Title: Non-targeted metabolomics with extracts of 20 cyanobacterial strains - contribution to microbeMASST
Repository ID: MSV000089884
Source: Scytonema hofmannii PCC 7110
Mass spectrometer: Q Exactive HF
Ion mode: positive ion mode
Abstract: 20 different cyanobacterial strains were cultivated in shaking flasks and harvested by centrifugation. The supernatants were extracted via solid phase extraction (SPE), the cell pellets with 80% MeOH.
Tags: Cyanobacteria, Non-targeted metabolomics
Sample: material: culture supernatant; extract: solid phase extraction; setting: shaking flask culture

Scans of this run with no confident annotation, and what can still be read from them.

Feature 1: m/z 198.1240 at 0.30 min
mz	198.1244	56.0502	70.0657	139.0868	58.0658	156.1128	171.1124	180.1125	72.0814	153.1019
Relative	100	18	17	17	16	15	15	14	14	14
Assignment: Tentative composition C9H16N3O2+. The call may need more than this one scan. Estimated probability 0.67.
Peak assignments: 56.0502: C3H6N+; 58.0658: C3H8N+; 70.0657: C4H8N+; 72.0814: C4H10N+; 139.0868: C7H11N2O+ (C2H5NO lost); 153.1019: C8H13N2O+ (CH3NO lost); 156.1128: C7H14N3O+ (C2H2O lost); 171.1124: C8H15N2O2+ (HCN lost); 198.1244: C9H16N3O2+ (precursor)

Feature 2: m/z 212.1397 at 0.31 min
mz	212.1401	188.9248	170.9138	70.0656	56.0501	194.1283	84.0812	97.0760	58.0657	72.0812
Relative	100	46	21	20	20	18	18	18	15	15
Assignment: Mass differences fit H2O to 194.1283. Low-mass fragments fit 97.0760 C5H9N2+, 84.0812 C5H10N+, 72.0812 C4H10N+, 70.0656 C4H8N+, 58.0657 C3H8N+, 56.0501 C3H6N+. Often a marker: 84.0812 (lysine or pipecolate immonium), 70.0656 (proline immonium); isomers are possible.

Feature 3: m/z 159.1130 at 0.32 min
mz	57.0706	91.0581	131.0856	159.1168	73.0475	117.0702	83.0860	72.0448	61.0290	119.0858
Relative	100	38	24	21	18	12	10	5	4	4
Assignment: Low-mass fragments fit 83.0860 C6H11+, 72.0448 C3H6NO+.

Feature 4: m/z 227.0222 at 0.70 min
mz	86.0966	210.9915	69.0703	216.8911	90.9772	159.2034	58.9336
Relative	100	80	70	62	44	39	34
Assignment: Reads as inorganic or metal-containing ion. This scan alone may not settle the call. Estimated probability 0.78.

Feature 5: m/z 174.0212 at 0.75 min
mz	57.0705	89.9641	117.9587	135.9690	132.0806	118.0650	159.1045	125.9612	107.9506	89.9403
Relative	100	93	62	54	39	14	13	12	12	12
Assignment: Reads as inorganic or metal-containing ion. Estimated probability 0.80.

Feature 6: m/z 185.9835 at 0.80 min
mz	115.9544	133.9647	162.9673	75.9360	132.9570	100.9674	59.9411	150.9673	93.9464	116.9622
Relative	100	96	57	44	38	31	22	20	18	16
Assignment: Reads as inorganic or metal-containing ion. Estimated probability 0.80.

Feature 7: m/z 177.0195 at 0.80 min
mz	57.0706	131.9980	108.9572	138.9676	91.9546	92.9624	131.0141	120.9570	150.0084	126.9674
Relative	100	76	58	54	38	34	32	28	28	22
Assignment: Mass differences fit CH3NO to 131.9980, CH2O2 to 131.0141, C4H8 to 120.9570, C5H8 to 108.9572.

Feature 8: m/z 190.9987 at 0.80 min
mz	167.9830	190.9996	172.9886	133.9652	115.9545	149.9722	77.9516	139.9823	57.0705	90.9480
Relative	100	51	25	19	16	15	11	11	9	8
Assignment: Reads as inorganic or metal-containing ion. Estimated probability 0.65.

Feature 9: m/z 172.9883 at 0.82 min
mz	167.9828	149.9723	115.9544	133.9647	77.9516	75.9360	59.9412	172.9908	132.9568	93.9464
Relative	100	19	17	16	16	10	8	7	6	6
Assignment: Reads as inorganic or metal-containing ion. Estimated probability 0.80.

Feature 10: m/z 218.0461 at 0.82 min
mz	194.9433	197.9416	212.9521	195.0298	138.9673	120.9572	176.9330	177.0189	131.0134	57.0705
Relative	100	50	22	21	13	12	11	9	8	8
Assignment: Reads as inorganic or metal-containing ion. Estimated probability 0.65.

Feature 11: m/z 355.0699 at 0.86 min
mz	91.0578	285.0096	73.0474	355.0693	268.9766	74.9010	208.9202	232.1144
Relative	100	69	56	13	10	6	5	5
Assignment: Reads as siloxane background ion. Estimated probability 0.95.

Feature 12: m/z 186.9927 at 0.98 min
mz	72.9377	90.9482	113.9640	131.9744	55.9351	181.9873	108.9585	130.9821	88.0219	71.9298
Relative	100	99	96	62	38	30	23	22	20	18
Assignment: Reads as inorganic or metal-containing ion. Estimated probability 0.80.

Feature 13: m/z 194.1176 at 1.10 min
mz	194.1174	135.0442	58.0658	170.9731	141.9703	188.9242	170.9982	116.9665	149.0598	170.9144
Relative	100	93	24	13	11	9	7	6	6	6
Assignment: Tentative composition C11H16NO2+. The call may need more than this one scan. Estimated probability 0.83.
Peak assignments: 58.0658: C3H8N+; 135.0442: C8H7O2+ (C3H9N lost); 149.0598: C9H9O2+ (C2H7N lost); 194.1174: C11H16NO2+ (precursor)
Chance of each structure: (3-carboxyphenyl)methyl-trimethylazanium, C[N+](C)(C)Cc1cccc(C(=O)O)c1 as [M]+ (25%); (4-carboxyphenyl)methyl-trimethylazanium, C[N+](C)(C)Cc1ccc(C(=O)O)cc1 as [M]+ (15%); 1,3-Benzodioxolylbutanamine, CCC(N)Cc1ccc2c(c1)OCO2 as [M+H]+ (3%); other (57%)

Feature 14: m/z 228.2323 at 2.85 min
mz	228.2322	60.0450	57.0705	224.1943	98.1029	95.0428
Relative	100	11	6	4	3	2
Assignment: Likely formula C14H29NO ([M+H]+, ion C14H30NO+). Estimated probability 0.89.
Peak assignments: 57.0705: C4H9+; 60.0450: C2H6NO+; 228.2322: C14H30NO+ (precursor)
Chance of each structure for C14H29NO [M+H]+: N-dodecylacetamide, CCCCCCCCCCCCNC(C)=O (8%); CC(=O)NCCCCCCCCCC(C)C (in silico) (6%); Tetradecanamide, CCCCCCCCCCCCCC(N)=O (4%); N-dodecan-2-ylacetamide, CCCCCCCCCCC(C)NC(C)=O (3%); other (79%)

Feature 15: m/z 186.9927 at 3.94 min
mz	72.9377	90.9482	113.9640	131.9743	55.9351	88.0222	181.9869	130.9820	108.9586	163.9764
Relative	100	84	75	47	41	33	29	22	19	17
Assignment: Reads as inorganic or metal-containing ion. Estimated probability 0.80.

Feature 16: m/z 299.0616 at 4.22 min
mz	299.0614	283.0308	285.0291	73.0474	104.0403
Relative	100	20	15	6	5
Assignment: Tentative composition C13H16ClN2O2S+. Estimated probability 0.51.
Peak assignments: 283.0308: C12H12ClN2O2S+ (CH4 lost); 299.0614: C13H16ClN2O2S+ (precursor)

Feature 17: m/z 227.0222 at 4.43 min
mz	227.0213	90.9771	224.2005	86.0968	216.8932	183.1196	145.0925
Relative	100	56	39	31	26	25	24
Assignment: Reads as inorganic or metal-containing ion. This scan alone may not settle the call. Estimated probability 0.78.

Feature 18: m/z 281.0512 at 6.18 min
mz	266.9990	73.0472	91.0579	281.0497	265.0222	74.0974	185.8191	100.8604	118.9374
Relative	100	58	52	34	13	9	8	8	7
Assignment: Reads as siloxane background ion. Estimated probability 0.95.

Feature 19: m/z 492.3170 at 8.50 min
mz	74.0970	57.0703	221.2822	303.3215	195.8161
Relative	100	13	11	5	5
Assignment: Tentative composition C24H46NO9+. Another ion of the same compound would help confirm this. Estimated probability 0.62.
Peak assignments: 57.0703: C4H9+

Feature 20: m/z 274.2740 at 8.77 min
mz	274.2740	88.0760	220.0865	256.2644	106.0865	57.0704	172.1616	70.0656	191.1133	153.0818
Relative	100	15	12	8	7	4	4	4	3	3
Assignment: [M+H]+ of C16H35NO2; a weak lead is Lauryldiethanolamine, CCCCCCCCCCCCN(CCO)CCO or something close to it. Estimated probability 0.55.
Peak assignments: 57.0704: C4H9+; 70.0656: C4H8N+; 88.0760: C4H10NO+; 106.0865: C4H12NO2+; 256.2644: C16H34NO+ (H2O lost); 274.2740: C16H36NO2+ (precursor)
Chance of each structure: Lauryldiethanolamine, CCCCCCCCCCCCN(CCO)CCO as [M+H]+ (55%); Palmitic acid, CCCCCCCCCCCCCCCC(=O)O as [M+NH4]+ (33%); other (12%)

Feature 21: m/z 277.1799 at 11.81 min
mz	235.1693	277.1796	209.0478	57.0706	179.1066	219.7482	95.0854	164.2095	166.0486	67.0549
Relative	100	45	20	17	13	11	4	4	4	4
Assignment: Likely formula C17H24O3 ([M+H]+, ion C17H25O3+). Estimated probability 0.79.
Peak assignments: 57.0706: C4H9+; 95.0854: C7H11+; 179.1066: C11H15O2+ (C6H10O lost); 235.1693: C15H23O2+ (C2H2O lost); 277.1796: C17H25O3+ (precursor)
Chance of each structure for C17H24O3 [M+H]+: (2,6-ditert-butyl-4-formylphenyl) acetate, CC(=O)Oc1c(C(C)(C)C)cc(C=O)cc1C(C)(C)C (21%); (2,4-ditert-butyl-6-formylphenyl) acetate, CC(=O)Oc1c(C=O)cc(C(C)(C)C)cc1C(C)(C)C (5%); (3,6-ditert-butyl-2-formylphenyl) acetate, CC(=O)Oc1c(C(C)(C)C)ccc(C(C)(C)C)c1C=O (3%); CC(=O)OC=C1C=C(C(C)(C)C)C(=O)C(C(C)(C)C)=C1 (3%); other (68%)

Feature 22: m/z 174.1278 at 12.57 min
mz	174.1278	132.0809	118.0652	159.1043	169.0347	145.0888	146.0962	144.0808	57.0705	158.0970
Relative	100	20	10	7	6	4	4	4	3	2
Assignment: [M+H]+ of C12H15N, probably 2,2,4-Trimethyl-1,2-dihydroquinoline, CC1=CC(C)(C)Nc2ccccc21. Estimated probability 0.85.
Peak assignments: 57.0705: C4H9+; 118.0652: C8H8N+ (C4H8 lost); 132.0809: C9H10N+ (C3H6 lost); 144.0808: C10H10N+ (C2H6 lost); 145.0888: C10H11N+•; 146.0962: C10H12N+ (C2H4 lost); 158.0970: C11H12N+ (CH4 lost); 159.1043: C11H13N+•; 174.1278: C12H16N+ (precursor)
Chance of each structure for C12H15N [M+H]+: 2,2,4-Trimethyl-1,2-dihydroquinoline, CC1=CC(C)(C)Nc2ccccc21 (85%); other (15%)

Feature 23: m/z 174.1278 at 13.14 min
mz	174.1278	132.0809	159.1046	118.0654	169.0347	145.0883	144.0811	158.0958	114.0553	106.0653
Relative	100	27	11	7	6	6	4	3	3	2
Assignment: [M+H]+ of C12H15N, probably 2,2,4-Trimethyl-1,2-dihydroquinoline, CC1=CC(C)(C)Nc2ccccc21. Estimated probability 0.86.
Peak assignments: 106.0653: C7H8N+ (C5H8 lost); 118.0654: C8H8N+ (C4H8 lost); 132.0809: C9H10N+ (C3H6 lost); 144.0811: C10H10N+ (C2H6 lost); 145.0883: C10H11N+•; 158.0958: C11H12N+ (CH4 lost); 159.1046: C11H13N+•; 174.1278: C12H16N+ (precursor)
Chance of each structure for C12H15N [M+H]+: 2,2,4-Trimethyl-1,2-dihydroquinoline, CC1=CC(C)(C)Nc2ccccc21 (86%); other (14%)

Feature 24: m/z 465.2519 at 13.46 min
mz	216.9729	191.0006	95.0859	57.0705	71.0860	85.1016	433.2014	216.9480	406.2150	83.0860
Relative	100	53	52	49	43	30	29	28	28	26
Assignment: Low-mass fragments fit 95.0859 C7H11+, 85.1016 C6H13+, 83.0860 C6H11+, 71.0860 C5H11+.

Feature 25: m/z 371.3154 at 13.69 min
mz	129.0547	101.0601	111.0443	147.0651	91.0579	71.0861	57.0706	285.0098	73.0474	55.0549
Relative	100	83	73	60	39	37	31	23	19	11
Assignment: [M+H]+ of C22H42O4, probably Di(2-ethylhexyl) adipate, CCCCC(CC)COC(=O)CCCCC(=O)OCC(CC)CCCC. Estimated probability 0.87.
Peak assignments: 55.0549: C4H7+; 57.0706: C4H9+; 71.0861: C5H11+; 101.0601: C5H9O2+; 111.0443: C6H7O2+; 129.0547: C6H9O3+; 147.0651: C6H11O4+
Chance of each structure for C22H42O4 [M+H]+: Di(2-ethylhexyl) adipate, CCCCC(CC)COC(=O)CCCCC(=O)OCC(CC)CCCC (87%); other (13%)

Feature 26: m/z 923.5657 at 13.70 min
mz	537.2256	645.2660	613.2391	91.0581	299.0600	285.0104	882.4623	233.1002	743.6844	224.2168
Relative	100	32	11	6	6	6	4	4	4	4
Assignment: Likely formula C56H76N4O6 ([M+Na]+, ion C56H76N4NaO6+). Another ion of the same compound would help confirm this. Estimated probability 0.84.
Peak assignments: 233.1002: C8H18NaO6+

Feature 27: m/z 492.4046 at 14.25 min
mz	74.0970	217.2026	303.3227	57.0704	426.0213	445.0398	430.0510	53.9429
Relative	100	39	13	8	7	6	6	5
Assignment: Tentative composition C30H54NO4+. This scan alone may not settle the call. Estimated probability 0.69.
Peak assignments: 57.0704: C4H9+

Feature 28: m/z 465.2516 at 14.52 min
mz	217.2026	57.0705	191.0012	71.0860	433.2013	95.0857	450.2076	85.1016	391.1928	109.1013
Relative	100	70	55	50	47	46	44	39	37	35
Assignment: Low-mass fragments fit 109.1013 C8H13+, 95.0857 C7H11+, 85.1016 C6H13+, 71.0860 C5H11+, 57.0705 C4H9+.

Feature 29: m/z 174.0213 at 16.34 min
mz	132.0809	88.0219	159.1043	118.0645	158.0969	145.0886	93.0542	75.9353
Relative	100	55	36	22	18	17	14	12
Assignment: Mass differences fit C3H2O3 to 88.0219.
